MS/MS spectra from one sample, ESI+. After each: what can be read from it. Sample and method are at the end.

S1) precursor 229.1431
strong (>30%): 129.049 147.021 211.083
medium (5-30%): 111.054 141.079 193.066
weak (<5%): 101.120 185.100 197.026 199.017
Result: The ion is C12H21O4+. This scan alone may not settle the call. Some main peaks are unassigned, so the spectrum may be mixed. Observed at 8.7 min.

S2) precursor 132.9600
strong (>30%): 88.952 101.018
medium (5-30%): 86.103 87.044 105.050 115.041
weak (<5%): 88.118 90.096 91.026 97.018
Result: Likely inorganic or metal-containing ion. This scan alone may not settle the call. Observed at 8.7 min.

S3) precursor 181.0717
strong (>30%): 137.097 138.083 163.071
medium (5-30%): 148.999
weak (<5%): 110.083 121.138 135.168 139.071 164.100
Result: Best ion formula, uncertain: C7H9N4O2+. This scan alone may not settle the call. Some main peaks are unassigned, so the spectrum may be mixed. Observed at 8.7 min.

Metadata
Organism: Homo sapiens
Acquired on: LTQ Orbitrap Velos (Thermo Scientific)
This injection: material: maternal plasma
Title: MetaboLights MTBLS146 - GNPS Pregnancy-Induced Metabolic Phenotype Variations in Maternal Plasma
